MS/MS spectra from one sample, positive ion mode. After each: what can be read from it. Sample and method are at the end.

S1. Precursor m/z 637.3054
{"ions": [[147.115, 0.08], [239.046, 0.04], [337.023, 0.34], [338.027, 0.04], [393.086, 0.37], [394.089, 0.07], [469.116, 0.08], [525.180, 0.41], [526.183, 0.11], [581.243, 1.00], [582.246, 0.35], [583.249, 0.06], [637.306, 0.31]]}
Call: Ion formula probably C33H51O8P2+. Estimated probability 0.58. Retention time: 8.1 min.
Fragment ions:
- 637.306 = precursor
- 581.243 = C29H43O8P2+
- 525.180 = C25H35O8P2+
- 469.116 = C21H27O8P2+
- 393.086 = C15H23O8P2+
- 239.046 = C11H12O4P+
- 147.115 = C11H15+

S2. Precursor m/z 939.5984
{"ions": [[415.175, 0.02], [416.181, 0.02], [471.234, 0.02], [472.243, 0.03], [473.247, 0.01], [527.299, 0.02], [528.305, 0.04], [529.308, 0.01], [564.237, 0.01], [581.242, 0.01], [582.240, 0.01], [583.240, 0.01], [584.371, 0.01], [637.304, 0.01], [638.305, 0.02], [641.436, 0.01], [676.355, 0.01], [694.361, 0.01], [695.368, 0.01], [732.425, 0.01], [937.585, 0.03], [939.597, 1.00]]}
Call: Ion formula probably C56H84NaO10+. Estimated probability 0.57. Retention time: 9.4 min.
Chance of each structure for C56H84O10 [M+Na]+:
- CC(C)(C)c1cc(CCC(=O)OCC(CO)(COC(=O)CCc2cc(C(C)(C)C)c(O)c(C(C)(C)C)c2)COC(=O)CCc2cc(C(C)(C)C)c(O)c(C(C)(C)C)c2)cc(C(C)(C)C)c1O: 0.38
- none of these: 0.62
Fragment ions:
- 939.597 = precursor
- 695.368 = C38H56NaO10+
- 637.304 = C36H45O10+

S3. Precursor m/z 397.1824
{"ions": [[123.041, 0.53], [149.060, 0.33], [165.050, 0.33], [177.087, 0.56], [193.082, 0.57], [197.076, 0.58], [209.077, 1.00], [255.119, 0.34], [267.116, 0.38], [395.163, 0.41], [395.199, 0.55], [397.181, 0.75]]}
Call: Ion C18H30NaO8+, likely [M+Na]+ of C18H30O8; structure open. A better scan would help confirm this. Estimated probability 0.91. Retention time: 12.0 min.
Fragment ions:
- 397.181 = precursor
- 255.119 = C11H20NaO5+
- 209.077 = C9H14NaO4+
- 197.076 = C8H14NaO4+
- 193.082 = C9H14NaO3+
- 177.087 = C9H14NaO2+
- 149.060 = C9H9O2+

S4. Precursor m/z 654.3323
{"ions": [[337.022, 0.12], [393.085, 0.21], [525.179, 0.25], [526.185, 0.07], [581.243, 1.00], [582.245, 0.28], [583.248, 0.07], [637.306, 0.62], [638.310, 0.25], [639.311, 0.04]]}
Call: Ion formula probably C33H54NO8P2+. The call may need more than this one scan. Estimated probability 0.60. Retention time: 8.1 min.
Chance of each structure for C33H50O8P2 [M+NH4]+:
- CC(C)(C)c1ccc(OP2(=O)OCC3(CO2)COP(=O)(Oc2ccc(C(C)(C)C)cc2C(C)(C)C)OC3)c(C(C)(C)C)c1: 0.30
- none of these: 0.70
Fragment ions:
- 637.306 = C33H51O8P2+
- 581.243 = C29H43O8P2+
- 525.179 = C25H35O8P2+
- 393.085 = C15H23O8P2+

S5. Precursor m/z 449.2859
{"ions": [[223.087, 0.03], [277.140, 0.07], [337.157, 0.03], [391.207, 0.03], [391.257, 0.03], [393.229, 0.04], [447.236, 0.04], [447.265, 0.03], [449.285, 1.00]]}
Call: The ion is C24H42NaO6+. Another ion of the same compound would help confirm this. Retention time: 10.4 min.

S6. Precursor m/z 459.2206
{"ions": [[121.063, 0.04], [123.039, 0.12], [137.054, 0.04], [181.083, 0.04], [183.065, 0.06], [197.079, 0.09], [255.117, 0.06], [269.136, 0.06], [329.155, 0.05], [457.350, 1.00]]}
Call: Ion formula probably C20H36NaO10+. Another ion of the same compound would help confirm this. Some main peaks are unassigned, so the spectrum may be mixed. Retention time: 11.4 min.

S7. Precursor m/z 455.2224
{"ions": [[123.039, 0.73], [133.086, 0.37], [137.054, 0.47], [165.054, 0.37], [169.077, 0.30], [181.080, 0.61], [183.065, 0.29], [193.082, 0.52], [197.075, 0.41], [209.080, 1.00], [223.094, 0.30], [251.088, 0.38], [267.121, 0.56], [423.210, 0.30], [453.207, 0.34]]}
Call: Ion formula probably C23H31N6O2S+. A better scan would help confirm this. Estimated probability 0.69. Retention time: 11.1 min.
Fragment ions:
- 251.088 = C17H15S+
- 223.094 = C8H11N6O2+
- 197.075 = C9H13N2OS+
- 193.082 = C7H9N6O+
- 181.080 = C9H13N2S+
- 169.077 = C11H9N2+

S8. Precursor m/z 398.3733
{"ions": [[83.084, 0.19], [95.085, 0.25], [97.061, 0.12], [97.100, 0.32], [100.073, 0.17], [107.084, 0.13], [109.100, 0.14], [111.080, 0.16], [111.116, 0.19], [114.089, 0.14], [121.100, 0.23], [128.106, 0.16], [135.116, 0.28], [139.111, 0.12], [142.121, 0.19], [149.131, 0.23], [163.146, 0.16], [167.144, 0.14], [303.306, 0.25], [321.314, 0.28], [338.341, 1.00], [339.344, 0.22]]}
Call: By mass alone: 167.144 C11H19O+, 111.116 C8H15+, 97.100 C7H13+, 83.084 C6H11+. Candidate ion formulas, none certain: C23H48N3O2+ (79% of fragment height). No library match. Retention time: 9.1 min.

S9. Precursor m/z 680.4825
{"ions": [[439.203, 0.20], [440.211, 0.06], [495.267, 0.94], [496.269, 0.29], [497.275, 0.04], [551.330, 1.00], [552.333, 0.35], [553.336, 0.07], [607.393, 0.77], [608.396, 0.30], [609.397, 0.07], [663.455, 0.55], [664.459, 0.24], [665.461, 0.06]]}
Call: [M+NH4]+ of C42H63O4P, probably Tris(2,4-di-tert-butylphenyl)phosphate, CC(C)(C)c1ccc(OP(=O)(Oc2ccc(C(C)(C)C)cc2C(C)(C)C)Oc2ccc(C(C)(C)C)cc2C(C)(C)C)c(C(C)(C)C)c1. Likely class: Organic phosphoric acids and derivatives. Estimated probability 0.80. Retention time: 10.9 min.
Chance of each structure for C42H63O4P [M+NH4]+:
- Tris(2,4-di-tert-butylphenyl)phosphate, CC(C)(C)c1ccc(OP(=O)(Oc2ccc(C(C)(C)C)cc2C(C)(C)C)Oc2ccc(C(C)(C)C)cc2C(C)(C)C)c(C(C)(C)C)c1: 0.80
- none of these: 0.20
Fragment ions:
- 663.455 = C42H64O4P+
- 607.393 = C38H56O4P+
- 551.330 = C34H48O4P+
- 495.267 = C30H40O4P+
- 439.203 = C26H32O4P+

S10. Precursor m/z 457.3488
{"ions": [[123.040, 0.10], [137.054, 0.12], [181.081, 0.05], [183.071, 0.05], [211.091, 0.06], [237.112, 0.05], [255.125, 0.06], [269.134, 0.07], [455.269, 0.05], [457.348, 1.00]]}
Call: Ion formula probably C26H49O6+. A better scan would help confirm this. Retention time: 11.4 min.

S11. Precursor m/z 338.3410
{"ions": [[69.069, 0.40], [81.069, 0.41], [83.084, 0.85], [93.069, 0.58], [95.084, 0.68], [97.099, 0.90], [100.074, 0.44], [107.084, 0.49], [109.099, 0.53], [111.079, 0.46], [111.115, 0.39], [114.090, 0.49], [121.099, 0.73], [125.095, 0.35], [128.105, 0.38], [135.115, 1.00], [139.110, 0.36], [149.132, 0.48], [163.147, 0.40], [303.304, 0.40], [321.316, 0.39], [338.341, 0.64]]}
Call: The ion is C22H44NO+. Likely class: Fatty Acyls. Estimated probability 1.00. Retention time: 9.1 min.
Fragment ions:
- 338.341 = precursor
- 321.316 = C22H41O+
- 303.304 = C22H39+
- 163.147 = C12H19+
- 149.132 = C11H17+
- 139.110 = C9H15O+
- 128.105 = C7H14NO+
- 125.095 = C8H13O+
- 114.090 = C6H12NO+
- 111.115 = C8H15+
- 111.079 = C7H11O+
- 109.099 = C8H13+
- 107.084 = C8H11+
- 100.074 = C5H10NO+
- 97.099 = C7H13+
- 95.084 = C7H11+
- 93.069 = C7H9+
- 83.084 = C6H11+
- 81.069 = C6H9+
- 69.069 = C5H9+

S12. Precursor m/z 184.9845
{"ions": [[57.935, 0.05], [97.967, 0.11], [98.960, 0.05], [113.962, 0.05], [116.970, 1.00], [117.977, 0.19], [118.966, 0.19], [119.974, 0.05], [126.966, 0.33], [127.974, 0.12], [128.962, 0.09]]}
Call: Reads as inorganic or metal-containing ion. Estimated probability 0.80. Retention time: 12.2 min.

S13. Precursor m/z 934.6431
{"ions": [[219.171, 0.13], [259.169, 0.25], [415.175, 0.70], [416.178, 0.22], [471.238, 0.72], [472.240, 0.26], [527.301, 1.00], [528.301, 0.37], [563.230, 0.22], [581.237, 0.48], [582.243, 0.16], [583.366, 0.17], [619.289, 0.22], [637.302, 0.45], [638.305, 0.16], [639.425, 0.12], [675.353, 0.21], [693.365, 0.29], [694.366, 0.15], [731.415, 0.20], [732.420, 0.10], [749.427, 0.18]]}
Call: Tentatively CC(C)(C)c1cc(CCC(=O)OCC(CO)(COC(=O)CCc2cc(C(C)(C)C)c(O)c(C(C)(C)C)c2)COC(=O)CCc2cc(C(C)(C)C)c(O)c(C(C)(C)C)c2)cc(C(C)(C)C)c1O (C56H84O10, [M+NH4]+). A better scan would help confirm this. Estimated probability 0.64. Retention time: 9.4 min.
Chance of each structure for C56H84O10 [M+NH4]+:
- CC(C)(C)c1cc(CCC(=O)OCC(CO)(COC(=O)CCc2cc(C(C)(C)C)c(O)c(C(C)(C)C)c2)COC(=O)CCc2cc(C(C)(C)C)c(O)c(C(C)(C)C)c2)cc(C(C)(C)C)c1O: 0.64
- none of these: 0.36
Fragment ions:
- 749.427 = C44H61O10+
- 693.365 = C40H53O10+
- 639.425 = C39H59O7+
- 637.302 = C36H45O10+
- 581.237 = C32H37O10+
- 527.301 = C31H43O7+
- 471.238 = C27H35O7+
- 415.175 = C23H27O7+
- 259.169 = C17H23O2+

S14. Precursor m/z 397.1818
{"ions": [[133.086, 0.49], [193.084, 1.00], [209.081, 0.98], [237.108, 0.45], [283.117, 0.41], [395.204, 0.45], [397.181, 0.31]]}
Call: Ion formula probably C20H29O8+. A better scan would help confirm this. Estimated probability 0.58. Retention time: 11.1 min.
Chance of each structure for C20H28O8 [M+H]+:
- COC(=O)C=CC(=O)OC1OC2OC3(C)CCC4C(C)CCC(C1C)C24OO3: 0.23
- none of these: 0.77
Fragment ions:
- 397.181 = precursor
- 283.117 = C14H19O6+
- 209.081 = C11H13O4+
- 193.084 = C11H13O3+
- 133.086 = C6H13O3+

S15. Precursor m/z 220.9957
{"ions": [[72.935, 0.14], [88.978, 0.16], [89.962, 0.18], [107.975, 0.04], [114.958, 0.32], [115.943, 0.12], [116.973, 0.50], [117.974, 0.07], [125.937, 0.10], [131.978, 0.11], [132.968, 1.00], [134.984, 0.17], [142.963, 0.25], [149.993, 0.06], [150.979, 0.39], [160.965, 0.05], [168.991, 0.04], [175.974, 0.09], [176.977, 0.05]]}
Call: Reads as inorganic or metal-containing ion. Estimated probability 0.80. Retention time: 12.3 min.

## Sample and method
Acquired on: maXis
This injection: run type: blank
Dataset: Urine Storage Study 5.16.22
Tags: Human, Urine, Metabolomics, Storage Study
